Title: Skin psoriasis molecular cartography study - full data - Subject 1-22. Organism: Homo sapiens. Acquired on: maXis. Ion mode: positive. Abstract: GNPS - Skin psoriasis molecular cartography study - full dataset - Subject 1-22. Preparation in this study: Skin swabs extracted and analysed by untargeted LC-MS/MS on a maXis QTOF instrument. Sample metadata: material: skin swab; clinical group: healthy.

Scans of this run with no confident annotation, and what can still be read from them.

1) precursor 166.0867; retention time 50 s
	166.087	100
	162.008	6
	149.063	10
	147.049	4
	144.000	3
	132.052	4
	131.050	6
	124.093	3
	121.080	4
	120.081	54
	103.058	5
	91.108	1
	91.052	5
Composition C9H12NO2+; not identified further. A better scan would help confirm this. Confidence 0.96.
Peak formulas, by exact mass: 120.081 = C8H10N+ (loss of CH2O2) | 131.050 = C9H7O+ (loss of H2O + NH3) | 166.087 = C9H12NO2+ (precursor)
Chance of each structure: 30% Cinnamic acid, O=C(O)C=Cc1ccccc1 as [M+NH4]+ | 6% Phenylalanine, NC(Cc1ccccc1)C(=O)O as [M+H]+ | 64% not listed

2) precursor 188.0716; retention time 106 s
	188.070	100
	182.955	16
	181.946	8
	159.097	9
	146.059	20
Best ion formula, uncertain: C11H10NO2+.

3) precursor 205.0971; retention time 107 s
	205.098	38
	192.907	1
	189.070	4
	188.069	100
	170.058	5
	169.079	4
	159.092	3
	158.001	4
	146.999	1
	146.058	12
Composition C11H13N2O2+; not identified further. A better scan would help confirm this.

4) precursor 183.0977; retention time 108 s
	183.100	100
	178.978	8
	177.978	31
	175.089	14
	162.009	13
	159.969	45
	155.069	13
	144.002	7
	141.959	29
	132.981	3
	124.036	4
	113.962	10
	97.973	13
Likely inorganic or metal-containing ion. Confidence 0.80.

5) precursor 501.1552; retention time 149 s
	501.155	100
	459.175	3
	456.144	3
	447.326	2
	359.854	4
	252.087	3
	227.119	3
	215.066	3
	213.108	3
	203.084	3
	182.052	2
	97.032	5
Composition C20H30NaO13+; not identified further. This ion alone may not settle the call.

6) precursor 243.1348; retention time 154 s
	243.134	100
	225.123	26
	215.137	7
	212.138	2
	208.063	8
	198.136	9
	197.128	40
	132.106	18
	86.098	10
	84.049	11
Likely formula C11H18N2O4 ([M+H]+, ion C11H19N2O4+). A better scan would help confirm this. Confidence 0.91.
Peak formulas, by exact mass: 197.128 = C10H17N2O2+ (loss of CH2O2) | 225.123 = C11H17N2O3+ (loss of H2O) | 243.134 = C11H19N2O4+ (precursor)
Chance of each structure for C11H18N2O4 [M+H]+: 31% Pyroglutamylleucine, CC(C)CC(NC(=O)C1CCC(=O)N1)C(=O)O | 26% PyroglutamylIsoleucine, CCC(C)C(NC(=O)C1CCC(=O)N1)C(=O)O | 9% 2-[(5-oxopyrrolidine-2-carbonyl)amino]hexanoic acid, CCCCC(NC(=O)C1CCC(=O)N1)C(=O)O | 34% not listed

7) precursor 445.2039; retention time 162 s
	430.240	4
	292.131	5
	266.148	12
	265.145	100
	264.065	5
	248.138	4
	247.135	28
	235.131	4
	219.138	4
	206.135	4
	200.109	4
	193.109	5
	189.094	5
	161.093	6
Likely formula C21H32O10 ([M+H]+, ion C21H33O10+). A better scan would help confirm this. Confidence 0.77.
Peak formulas, by exact mass: 219.138 = C14H19O2+ | 247.135 = C15H19O3+ (loss of C6H14O7) | 265.145 = C15H21O4+ (loss of C6H12O6)
Chance of each structure for C21H32O10 [M+H]+: 35% dihydrophaseic acid 4-O-glucoside, CC(C=CC1(O)C2(C)COC1(C)CC(OC1OC(CO)C(O)C(O)C1O)C2)=CC(=O)O | 65% not listed

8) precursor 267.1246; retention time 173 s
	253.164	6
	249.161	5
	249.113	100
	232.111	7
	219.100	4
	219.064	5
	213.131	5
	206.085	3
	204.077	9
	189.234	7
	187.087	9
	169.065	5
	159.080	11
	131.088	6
Best ion formula, uncertain: C14H19O5+. A better scan would help confirm this. Confidence 0.73.
Peak formulas, by exact mass: 159.080 = C11H11O+ (loss of C3H8O4) | 169.065 = C12H9O+ (loss of C2H10O4) | 219.064 = C12H11O4+ (loss of C2H8O) | 219.100 = C13H15O3+ (loss of CH4O2) | 249.113 = C14H17O4+ (loss of H2O)

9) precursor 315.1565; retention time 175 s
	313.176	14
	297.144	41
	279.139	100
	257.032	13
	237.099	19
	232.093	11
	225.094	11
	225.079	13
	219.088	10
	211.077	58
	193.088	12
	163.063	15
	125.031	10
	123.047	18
Composition C19H23O4+; not identified further. A better scan would help confirm this.

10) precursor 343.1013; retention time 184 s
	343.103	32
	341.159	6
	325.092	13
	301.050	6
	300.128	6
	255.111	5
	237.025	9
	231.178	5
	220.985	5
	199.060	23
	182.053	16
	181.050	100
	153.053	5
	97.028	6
Best ion formula, uncertain: C15H19O9+. Confidence 0.67.
Peak formulas, by exact mass: 97.028 = C5H5O2+ | 153.053 = C8H9O3+ (loss of C7H10O6) | 181.050 = C9H9O4+ (loss of C6H10O5) | 199.060 = C9H11O5+ (loss of C6H8O4) | 237.025 = C7H9O9+ (loss of C8H10) | 325.092 = C15H17O8+ (loss of H2O) | 343.103 = C15H19O9+ (precursor)

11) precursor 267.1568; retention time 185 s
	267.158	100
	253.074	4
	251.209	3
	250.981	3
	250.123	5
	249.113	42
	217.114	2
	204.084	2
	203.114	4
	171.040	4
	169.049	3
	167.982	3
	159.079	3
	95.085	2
Best ion formula, uncertain: C15H23O4+. A better scan would help confirm this.

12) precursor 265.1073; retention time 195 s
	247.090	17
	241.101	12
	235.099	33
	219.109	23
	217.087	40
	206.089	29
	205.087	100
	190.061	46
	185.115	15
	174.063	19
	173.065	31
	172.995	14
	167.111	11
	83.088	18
Composition C14H17O5+; not identified further. A better scan would help confirm this.

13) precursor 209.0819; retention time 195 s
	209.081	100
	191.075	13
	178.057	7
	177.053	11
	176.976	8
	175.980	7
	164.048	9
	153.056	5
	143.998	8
Composition C11H13O4+; not identified further. A better scan would help confirm this.

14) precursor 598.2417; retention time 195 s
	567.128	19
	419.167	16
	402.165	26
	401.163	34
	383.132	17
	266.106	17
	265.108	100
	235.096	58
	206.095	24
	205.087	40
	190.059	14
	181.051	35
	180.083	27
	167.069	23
Ranked ion formulas (unconfirmed): C27H40N3O10S+ (score 0.10, explains 96%). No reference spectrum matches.

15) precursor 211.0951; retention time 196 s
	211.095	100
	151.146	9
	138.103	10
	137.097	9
Best ion formula, uncertain: C9H16NaO4+. A better scan would help confirm this. Confidence 0.85.
Peak formulas, by exact mass: 137.097 = C9H13O+ (loss of H3NaO3) | 211.095 = C9H16NaO4+ (precursor)

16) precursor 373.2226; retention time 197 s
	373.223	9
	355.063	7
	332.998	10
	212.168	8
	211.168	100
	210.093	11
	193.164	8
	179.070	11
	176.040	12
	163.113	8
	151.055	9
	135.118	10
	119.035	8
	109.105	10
Likely formula C19H32O7 ([M+H]+, ion C19H33O7+). Confidence 0.82.
Peak formulas, by exact mass: 151.055 = C12H7+ | 163.113 = C11H15O+ | 179.070 = C10H11O3+ (loss of C9H22O4) | 211.168 = C13H23O2+ (loss of C6H10O5) | 373.223 = C19H33O7+ (precursor)
Chance of each structure for C19H32O7 [M+H]+: 9% Megastigm-5-en-4-one 9-glucoside, CC1=C(CCC(C)OC2OC(CO)C(O)C(O)C2O)C(C)(C)CCC1=O | 4% CC1=CC(=O)CC(C)(C)C1CCC(C)OC1OC(CO)C(O)C(O)C1O | 87% not listed

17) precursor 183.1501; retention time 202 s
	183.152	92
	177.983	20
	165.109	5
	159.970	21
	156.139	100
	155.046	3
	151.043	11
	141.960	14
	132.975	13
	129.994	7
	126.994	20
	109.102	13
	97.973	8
Mass differences fit HCN to 156.139. By mass alone: 156.139 C9H18NO+, 109.102 C8H13+. Ranked ion formulas (unconfirmed): C10H19N2O+ (score 0.12, explains 29%). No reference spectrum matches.

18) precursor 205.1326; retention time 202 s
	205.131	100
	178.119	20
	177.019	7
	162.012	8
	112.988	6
Best ion formula, uncertain: C10H18N2NaO+. A better scan would help confirm this.

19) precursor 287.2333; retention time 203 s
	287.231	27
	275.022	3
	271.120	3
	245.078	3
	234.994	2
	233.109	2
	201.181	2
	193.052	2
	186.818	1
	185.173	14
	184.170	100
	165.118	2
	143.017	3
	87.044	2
Best ion formula, uncertain: C15H31N2O3+. A better scan would help confirm this. Confidence 0.81.
Peak formulas, by exact mass: 184.170 = C11H22NO+ (loss of C4H9NO2) | 287.231 = C15H31N2O3+ (precursor)

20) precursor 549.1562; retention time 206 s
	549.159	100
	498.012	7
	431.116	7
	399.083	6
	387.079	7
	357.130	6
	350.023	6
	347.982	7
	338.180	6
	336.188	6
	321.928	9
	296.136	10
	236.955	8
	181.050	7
Best ion formula, uncertain: C24H30NaO13+. A better scan would help confirm this.

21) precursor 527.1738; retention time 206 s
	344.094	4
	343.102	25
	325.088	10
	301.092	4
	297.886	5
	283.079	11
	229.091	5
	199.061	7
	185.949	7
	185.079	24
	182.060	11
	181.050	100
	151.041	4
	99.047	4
Likely formula C24H30O13 ([M+H]+, ion C24H31O13+). Confidence 0.83.
Peak formulas, by exact mass: 181.050 = C9H9O4+ | 199.061 = C9H11O5+ | 229.091 = C7H17O8+ | 283.079 = C13H15O7+ | 301.092 = C13H17O8+ | 343.102 = C15H19O9+ (loss of C9H12O4)
Chance of each structure for C24H30O13 [M+H]+: 21% COc1cc(C(=O)OCC2OC(Oc3cc(OC)c(OC)c(OC)c3)C(O)C(O)C2O)cc(OC)c1O | 3% COc1cc(OC)c(OC2OC(COC(=O)c3cc(OC)c(O)c(OC)c3)C(O)C(O)C2O)c(OC)c1 (in silico) | 76% not listed

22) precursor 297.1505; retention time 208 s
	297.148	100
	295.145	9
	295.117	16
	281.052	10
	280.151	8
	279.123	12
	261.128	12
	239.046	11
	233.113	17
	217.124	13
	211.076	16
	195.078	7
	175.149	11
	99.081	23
Composition C19H21O3+; not identified further. A better scan would help confirm this.

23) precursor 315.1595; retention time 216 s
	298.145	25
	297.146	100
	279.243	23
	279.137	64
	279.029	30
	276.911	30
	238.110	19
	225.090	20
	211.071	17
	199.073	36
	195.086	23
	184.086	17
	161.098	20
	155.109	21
Likely formula C19H22O4 ([M+H]+, ion C19H23O4+). Some main peaks are unassigned, so the spectrum may be mixed.

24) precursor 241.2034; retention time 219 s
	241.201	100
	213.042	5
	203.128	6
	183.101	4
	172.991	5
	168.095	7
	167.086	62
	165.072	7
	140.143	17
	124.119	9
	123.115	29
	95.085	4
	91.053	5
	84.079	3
By mass alone: 140.143 C9H18N+. No formula scored well. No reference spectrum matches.

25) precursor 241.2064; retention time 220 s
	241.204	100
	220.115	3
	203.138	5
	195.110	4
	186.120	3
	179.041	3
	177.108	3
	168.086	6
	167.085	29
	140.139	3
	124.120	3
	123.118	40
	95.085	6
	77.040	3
No formula scored well. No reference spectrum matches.

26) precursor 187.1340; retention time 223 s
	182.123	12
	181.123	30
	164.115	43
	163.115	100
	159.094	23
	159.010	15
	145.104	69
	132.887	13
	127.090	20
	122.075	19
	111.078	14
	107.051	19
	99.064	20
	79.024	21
Best ion formula, uncertain: C10H19O3+. A better scan would help confirm this. Some main peaks are unassigned, so the spectrum may be mixed.

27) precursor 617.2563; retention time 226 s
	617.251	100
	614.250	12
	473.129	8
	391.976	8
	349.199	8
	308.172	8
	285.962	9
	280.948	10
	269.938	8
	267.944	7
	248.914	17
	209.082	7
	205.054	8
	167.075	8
Best ion formula, uncertain: C30H42NaO12+. A better scan would help confirm this.

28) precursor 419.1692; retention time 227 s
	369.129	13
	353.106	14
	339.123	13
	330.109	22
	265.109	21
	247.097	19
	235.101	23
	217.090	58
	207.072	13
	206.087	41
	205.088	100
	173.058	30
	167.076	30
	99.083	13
Composition C22H27O8+; not identified further. A better scan would help confirm this. Some main peaks are unassigned, so the spectrum may be mixed.

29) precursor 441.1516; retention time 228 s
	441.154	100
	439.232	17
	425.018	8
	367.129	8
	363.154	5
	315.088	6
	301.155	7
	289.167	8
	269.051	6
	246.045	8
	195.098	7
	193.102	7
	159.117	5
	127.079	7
Best ion formula, uncertain: C22H26NaO8+. A better scan would help confirm this.
